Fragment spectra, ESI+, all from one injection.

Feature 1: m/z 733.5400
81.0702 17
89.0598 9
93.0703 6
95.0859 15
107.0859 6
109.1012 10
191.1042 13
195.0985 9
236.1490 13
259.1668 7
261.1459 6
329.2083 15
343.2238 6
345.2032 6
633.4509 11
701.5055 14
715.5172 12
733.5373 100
Fragments with one fitting formula: 109.1012 C8H13+, 107.0859 C8H11+, 95.0859 C7H11+, 93.0703 C7H9+, 89.0598 C4H9O2+, 81.0702 C6H9+. Often a marker: 89.0598 (polyethylene glycol unit); isomers are possible. Formula: undetermined. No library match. Observed at 8.5 min.

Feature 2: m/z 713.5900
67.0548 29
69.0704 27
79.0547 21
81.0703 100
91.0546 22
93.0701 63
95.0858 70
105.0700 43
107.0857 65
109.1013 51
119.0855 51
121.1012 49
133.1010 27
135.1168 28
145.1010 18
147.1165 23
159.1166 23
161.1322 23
Fragments with one fitting formula: 161.1322 C12H17+, 159.1166 C12H15+, 147.1165 C11H15+, 145.1010 C11H13+, 119.0855 C9H11+, 109.1013 C8H13+, 107.0857 C8H11+, 105.0700 C8H9+, 95.0858 C7H11+, 93.0701 C7H9+, 91.0546 C7H7+, 81.0703 C6H9+, 79.0547 C6H7+, 69.0704 C5H9+, 67.0548 C5H7+. Often a marker: 91.0546 (benzyl or tropylium); isomers are possible. Formula: undetermined. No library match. Observed at 8.6 min.

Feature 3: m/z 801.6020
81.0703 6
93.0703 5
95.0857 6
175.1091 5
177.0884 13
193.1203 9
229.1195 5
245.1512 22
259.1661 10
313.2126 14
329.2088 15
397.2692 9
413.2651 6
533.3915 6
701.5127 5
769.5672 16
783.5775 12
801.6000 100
Fragments with one fitting formula: 95.0857 C7H11+, 93.0703 C7H9+, 81.0703 C6H9+. Formula: undetermined. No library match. Observed at 8.6 min.

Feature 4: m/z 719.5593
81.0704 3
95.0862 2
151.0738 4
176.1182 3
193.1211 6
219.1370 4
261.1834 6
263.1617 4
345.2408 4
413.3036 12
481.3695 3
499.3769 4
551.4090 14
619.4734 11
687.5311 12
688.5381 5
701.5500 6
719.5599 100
Fragments with one fitting formula: 95.0862 C7H11+, 81.0704 C6H9+. Formula: undetermined. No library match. Observed at 8.6 min.

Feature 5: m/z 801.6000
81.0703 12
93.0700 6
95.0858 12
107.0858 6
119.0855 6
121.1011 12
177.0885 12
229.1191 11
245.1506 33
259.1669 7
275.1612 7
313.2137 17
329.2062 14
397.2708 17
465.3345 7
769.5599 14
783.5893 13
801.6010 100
Fragments with one fitting formula: 119.0855 C9H11+, 107.0858 C8H11+, 95.0858 C7H11+, 93.0700 C7H9+, 81.0703 C6H9+. Formula: undetermined. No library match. Observed at 8.6 min.

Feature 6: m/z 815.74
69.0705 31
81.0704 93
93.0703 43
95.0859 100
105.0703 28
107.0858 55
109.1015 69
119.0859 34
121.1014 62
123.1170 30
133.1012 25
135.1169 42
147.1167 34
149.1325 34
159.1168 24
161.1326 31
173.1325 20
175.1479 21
Fragments with one fitting formula: 173.1325 C13H17+, 161.1326 C12H17+, 159.1168 C12H15+, 149.1325 C11H17+, 147.1167 C11H15+, 123.1170 C9H15+, 119.0859 C9H11+, 109.1015 C8H13+, 107.0858 C8H11+, 105.0703 C8H9+, 95.0859 C7H11+, 93.0703 C7H9+, 81.0704 C6H9+, 69.0705 C5H9+. Formula: undetermined. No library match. Observed at 8.5 min.

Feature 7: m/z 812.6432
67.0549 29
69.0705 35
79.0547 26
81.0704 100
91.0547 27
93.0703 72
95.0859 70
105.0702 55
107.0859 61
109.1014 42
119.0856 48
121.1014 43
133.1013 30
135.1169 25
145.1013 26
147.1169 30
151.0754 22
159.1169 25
Fragments with one fitting formula: 159.1169 C12H15+, 147.1169 C11H15+, 145.1013 C11H13+, 119.0856 C9H11+, 109.1014 C8H13+, 107.0859 C8H11+, 105.0702 C8H9+, 95.0859 C7H11+, 93.0703 C7H9+, 91.0547 C7H7+, 81.0704 C6H9+, 79.0547 C6H7+, 69.0705 C5H9+, 67.0549 C5H7+. Often a marker: 91.0547 (benzyl or tropylium); isomers are possible. Formula: undetermined. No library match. Observed at 8.5 min.

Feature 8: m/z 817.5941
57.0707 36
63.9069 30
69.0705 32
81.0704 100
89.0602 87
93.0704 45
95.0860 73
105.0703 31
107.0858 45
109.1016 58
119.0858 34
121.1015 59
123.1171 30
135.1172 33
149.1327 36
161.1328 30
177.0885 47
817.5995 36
Fragments with one fitting formula: 161.1328 C12H17+, 149.1327 C11H17+, 123.1171 C9H15+, 119.0858 C9H11+, 109.1016 C8H13+, 107.0858 C8H11+, 105.0703 C8H9+, 95.0860 C7H11+, 93.0704 C7H9+, 89.0602 C4H9O2+, 81.0704 C6H9+, 69.0705 C5H9+. Often a marker: 89.0602 (polyethylene glycol unit); isomers are possible. Formula: undetermined. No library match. Observed at 8.7 min.

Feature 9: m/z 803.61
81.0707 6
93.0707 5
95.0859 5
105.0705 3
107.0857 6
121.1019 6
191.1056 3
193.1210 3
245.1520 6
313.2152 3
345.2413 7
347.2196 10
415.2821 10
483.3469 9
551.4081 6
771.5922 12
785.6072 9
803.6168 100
Fragments with one fitting formula: 107.0857 C8H11+, 105.0705 C8H9+, 95.0859 C7H11+. Formula: undetermined. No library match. Observed at 8.6 min.

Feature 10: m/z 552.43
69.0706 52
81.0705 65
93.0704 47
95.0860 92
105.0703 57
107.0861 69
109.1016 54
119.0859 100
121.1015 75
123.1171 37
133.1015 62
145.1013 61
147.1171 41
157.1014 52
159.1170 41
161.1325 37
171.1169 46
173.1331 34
Fragments with one fitting formula: 173.1331 C13H17+, 171.1169 C13H15+, 161.1325 C12H17+, 159.1170 C12H15+, 157.1014 C12H13+, 147.1171 C11H15+, 145.1013 C11H13+, 123.1171 C9H15+, 119.0859 C9H11+, 109.1016 C8H13+, 107.0861 C8H11+, 105.0703 C8H9+, 95.0860 C7H11+, 93.0704 C7H9+, 81.0705 C6H9+, 69.0706 C5H9+. Formula: undetermined. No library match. Observed at 8.6 min.

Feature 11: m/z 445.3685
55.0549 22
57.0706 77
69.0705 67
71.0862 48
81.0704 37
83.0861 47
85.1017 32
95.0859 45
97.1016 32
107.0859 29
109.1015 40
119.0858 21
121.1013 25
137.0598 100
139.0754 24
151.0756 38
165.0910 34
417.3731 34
Fragments with one fitting formula: 119.0858 C9H11+, 109.1015 C8H13+, 107.0859 C8H11+, 97.1016 C7H13+, 95.0859 C7H11+, 85.1017 C6H13+, 83.0861 C6H11+, 81.0704 C6H9+, 71.0862 C5H11+, 69.0705 C5H9+, 55.0549 C4H7+. Formula: undetermined. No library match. Observed at 8.7 min.

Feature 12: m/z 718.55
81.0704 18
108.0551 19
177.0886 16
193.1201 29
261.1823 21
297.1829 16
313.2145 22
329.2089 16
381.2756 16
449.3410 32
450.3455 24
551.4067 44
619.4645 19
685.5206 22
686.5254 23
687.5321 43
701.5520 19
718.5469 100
Fragments with one fitting formula: 81.0704 C6H9+. Formula: undetermined. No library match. Observed at 8.6 min.

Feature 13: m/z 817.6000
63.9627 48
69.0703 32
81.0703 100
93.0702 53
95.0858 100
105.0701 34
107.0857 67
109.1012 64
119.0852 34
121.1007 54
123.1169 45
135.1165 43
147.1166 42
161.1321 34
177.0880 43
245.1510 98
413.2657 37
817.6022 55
Fragments with one fitting formula: 161.1321 C12H17+, 147.1166 C11H15+, 123.1169 C9H15+, 119.0852 C9H11+, 109.1012 C8H13+, 107.0857 C8H11+, 105.0701 C8H9+, 95.0858 C7H11+, 93.0702 C7H9+, 81.0703 C6H9+, 69.0703 C5H9+. Formula: undetermined. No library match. Observed at 8.5 min.

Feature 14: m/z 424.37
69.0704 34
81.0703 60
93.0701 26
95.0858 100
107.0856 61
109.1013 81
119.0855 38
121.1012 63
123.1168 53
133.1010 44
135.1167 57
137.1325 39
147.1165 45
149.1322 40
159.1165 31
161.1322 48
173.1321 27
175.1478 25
Fragments with one fitting formula: 173.1321 C13H17+, 161.1322 C12H17+, 159.1165 C12H15+, 149.1322 C11H17+, 147.1165 C11H15+, 137.1325 C10H17+, 123.1168 C9H15+, 119.0855 C9H11+, 109.1013 C8H13+, 107.0856 C8H11+, 95.0858 C7H11+, 93.0701 C7H9+, 81.0703 C6H9+, 69.0704 C5H9+. Formula: undetermined. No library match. Observed at 8.5 min.

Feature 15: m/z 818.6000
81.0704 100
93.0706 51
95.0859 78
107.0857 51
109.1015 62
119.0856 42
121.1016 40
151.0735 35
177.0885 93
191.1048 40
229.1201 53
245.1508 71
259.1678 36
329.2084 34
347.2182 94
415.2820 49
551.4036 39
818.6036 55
Fragments with one fitting formula: 119.0856 C9H11+, 109.1015 C8H13+, 107.0857 C8H11+, 95.0859 C7H11+, 93.0706 C7H9+, 81.0704 C6H9+. Formula: undetermined. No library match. Observed at 8.6 min.

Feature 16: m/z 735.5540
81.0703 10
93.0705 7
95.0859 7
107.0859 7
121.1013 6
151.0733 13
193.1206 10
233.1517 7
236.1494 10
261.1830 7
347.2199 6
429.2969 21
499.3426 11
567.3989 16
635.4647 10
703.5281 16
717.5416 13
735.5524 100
Fragments with one fitting formula: 107.0859 C8H11+, 95.0859 C7H11+, 93.0705 C7H9+, 81.0703 C6H9+. Formula: undetermined. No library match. Observed at 8.5 min.

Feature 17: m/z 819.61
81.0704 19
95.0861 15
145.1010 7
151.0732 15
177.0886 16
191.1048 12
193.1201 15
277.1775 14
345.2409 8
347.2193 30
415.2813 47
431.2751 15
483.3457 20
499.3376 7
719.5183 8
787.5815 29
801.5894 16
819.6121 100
Fragments with one fitting formula: 145.1010 C11H13+, 95.0861 C7H11+, 81.0704 C6H9+. Formula: undetermined. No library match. Observed at 8.6 min.

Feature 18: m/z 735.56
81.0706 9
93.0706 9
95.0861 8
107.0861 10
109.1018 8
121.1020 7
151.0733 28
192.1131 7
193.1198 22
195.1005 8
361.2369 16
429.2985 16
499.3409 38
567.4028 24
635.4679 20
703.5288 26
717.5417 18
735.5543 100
Fragments with one fitting formula: 109.1018 C8H13+, 107.0861 C8H11+, 95.0861 C7H11+, 81.0706 C6H9+. Formula: undetermined. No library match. Observed at 8.6 min.

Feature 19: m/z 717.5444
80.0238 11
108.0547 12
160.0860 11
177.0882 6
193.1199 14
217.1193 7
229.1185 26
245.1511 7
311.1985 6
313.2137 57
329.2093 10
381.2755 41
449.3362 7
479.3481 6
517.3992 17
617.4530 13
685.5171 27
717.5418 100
Fragments with one fitting formula: 80.0238 C3H2N3+. Formula: undetermined. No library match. Observed at 8.6 min.

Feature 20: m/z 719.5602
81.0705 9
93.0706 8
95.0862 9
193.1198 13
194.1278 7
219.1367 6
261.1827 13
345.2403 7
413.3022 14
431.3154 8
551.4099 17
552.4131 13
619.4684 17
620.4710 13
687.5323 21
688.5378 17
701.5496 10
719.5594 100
Fragments with one fitting formula: 95.0862 C7H11+, 93.0706 C7H9+, 81.0705 C6H9+. Formula: undetermined. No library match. Observed at 8.6 min.

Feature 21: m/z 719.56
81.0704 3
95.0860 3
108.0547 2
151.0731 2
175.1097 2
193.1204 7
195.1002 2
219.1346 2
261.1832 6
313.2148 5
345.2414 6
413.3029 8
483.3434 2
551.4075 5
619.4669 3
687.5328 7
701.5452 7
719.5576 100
Fragments with one fitting formula: 95.0860 C7H11+, 81.0704 C6H9+. Formula: undetermined. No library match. Observed at 8.6 min.

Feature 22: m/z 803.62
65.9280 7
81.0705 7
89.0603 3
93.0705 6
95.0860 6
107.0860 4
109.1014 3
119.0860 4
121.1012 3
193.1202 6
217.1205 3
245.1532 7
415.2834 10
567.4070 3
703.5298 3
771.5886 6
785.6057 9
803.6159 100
Fragments with one fitting formula: 119.0860 C9H11+, 109.1014 C8H13+, 107.0860 C8H11+, 95.0860 C7H11+, 93.0705 C7H9+, 89.0603 C4H9O2+, 81.0705 C6H9+. Often a marker: 89.0603 (polyethylene glycol unit); isomers are possible. Formula: undetermined. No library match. Observed at 8.6 min.

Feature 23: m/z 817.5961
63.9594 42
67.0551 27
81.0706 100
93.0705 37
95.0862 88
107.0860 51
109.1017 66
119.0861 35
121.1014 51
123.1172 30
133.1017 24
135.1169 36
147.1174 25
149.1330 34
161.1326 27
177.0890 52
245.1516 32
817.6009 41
Fragments with one fitting formula: 161.1326 C12H17+, 149.1330 C11H17+, 147.1174 C11H15+, 123.1172 C9H15+, 119.0861 C9H11+, 109.1017 C8H13+, 107.0860 C8H11+, 95.0862 C7H11+, 93.0705 C7H9+. Formula: undetermined. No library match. Observed at 8.6 min.

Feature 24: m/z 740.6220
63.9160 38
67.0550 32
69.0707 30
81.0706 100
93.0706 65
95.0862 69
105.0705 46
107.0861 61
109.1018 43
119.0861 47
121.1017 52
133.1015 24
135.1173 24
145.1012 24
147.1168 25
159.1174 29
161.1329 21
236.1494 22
Fragments with one fitting formula: 161.1329 C12H17+, 159.1174 C12H15+, 147.1168 C11H15+, 145.1012 C11H13+, 119.0861 C9H11+, 109.1018 C8H13+, 107.0861 C8H11+, 105.0705 C8H9+, 95.0862 C7H11+, 93.0706 C7H9+. Formula: undetermined. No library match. Observed at 8.6 min.

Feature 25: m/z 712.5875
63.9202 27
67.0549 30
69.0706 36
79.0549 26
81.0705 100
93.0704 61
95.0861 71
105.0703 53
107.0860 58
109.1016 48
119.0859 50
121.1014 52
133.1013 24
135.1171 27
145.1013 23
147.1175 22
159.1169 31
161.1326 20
Fragments with one fitting formula: 161.1326 C12H17+, 159.1169 C12H15+, 147.1175 C11H15+, 145.1013 C11H13+, 119.0859 C9H11+, 109.1016 C8H13+, 107.0860 C8H11+, 105.0703 C8H9+, 95.0861 C7H11+, 93.0704 C7H9+, 81.0705 C6H9+, 79.0549 C6H7+, 69.0706 C5H9+, 67.0549 C5H7+. Formula: undetermined. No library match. Observed at 8.6 min.

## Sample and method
Sample origin: Euphorbiaceae
Instrument: Q-Exactive Plus
Preparation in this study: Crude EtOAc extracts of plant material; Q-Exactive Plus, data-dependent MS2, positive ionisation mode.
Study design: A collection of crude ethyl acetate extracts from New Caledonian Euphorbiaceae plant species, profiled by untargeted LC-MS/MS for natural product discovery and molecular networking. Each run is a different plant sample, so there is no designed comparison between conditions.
Setting: New Caledonia
Extract: ethyl acetate
Method: Q-Exactive Plus, ddMS2, positive mode
Material: plant crude extract
Study: New Caledonian Euphorbiaceae part1
